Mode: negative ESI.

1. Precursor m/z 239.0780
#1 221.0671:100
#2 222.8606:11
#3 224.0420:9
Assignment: Best ion formula, uncertain: C8H15O8-. (p = 0.59). Observed at 13.6 min.
Fragment ions: m/z 221.0671 C8H13O7- loss of H2O

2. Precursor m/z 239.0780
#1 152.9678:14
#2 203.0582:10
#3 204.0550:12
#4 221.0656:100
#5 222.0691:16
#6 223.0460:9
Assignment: Composition C8H15O8-; not identified further. A better scan would help confirm this. Observed at 13.7 min.

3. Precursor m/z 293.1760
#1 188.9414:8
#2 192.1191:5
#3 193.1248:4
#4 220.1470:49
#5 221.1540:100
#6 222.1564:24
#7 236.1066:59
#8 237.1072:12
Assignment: [M-H]- of C17H26O4; a weak lead is CC(C)(C)C1=CC(O)(CCC(=O)O)C=C(C(C)(C)C)C1=O or something close to it. (p = 0.51). Observed at 13.8 min.
Candidates for C17H26O4 [M-H]-, with the chance of each: CC(C)(C)C1=CC(O)(CCC(=O)O)C=C(C(C)(C)C)C1=O 0.33 | 2-(3,5-ditert-butyl-4-hydroxyphenoxy)propanoic acid, CC(Oc1cc(C(C)(C)C)c(O)c(C(C)(C)C)c1)C(=O)O 0.10 | other 0.57
Fragment ions: m/z 221.1540 C14H21O2- loss of C3H4O2 | m/z 220.1470 C14H20O2-•

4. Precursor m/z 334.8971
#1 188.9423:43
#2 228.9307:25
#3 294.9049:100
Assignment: Likely inorganic or metal-containing ion. (p = 0.80). Observed at 14.9 min.

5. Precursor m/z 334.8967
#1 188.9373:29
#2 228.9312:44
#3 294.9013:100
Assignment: Likely inorganic or metal-containing ion. (p = 0.80). Observed at 14.9 min.

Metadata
Source: Asparagopsis taxiformis
Acquired on: Bruker timsTOF
Preparation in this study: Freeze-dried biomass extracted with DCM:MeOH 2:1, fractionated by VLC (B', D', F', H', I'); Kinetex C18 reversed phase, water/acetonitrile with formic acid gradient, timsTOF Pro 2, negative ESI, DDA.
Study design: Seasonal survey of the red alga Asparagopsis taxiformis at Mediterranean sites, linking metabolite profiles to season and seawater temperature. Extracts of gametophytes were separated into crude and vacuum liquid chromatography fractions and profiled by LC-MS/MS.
Time: Spring
Material: gametophyte thalli
Sampling year: 2022
Sample: month: 4
Data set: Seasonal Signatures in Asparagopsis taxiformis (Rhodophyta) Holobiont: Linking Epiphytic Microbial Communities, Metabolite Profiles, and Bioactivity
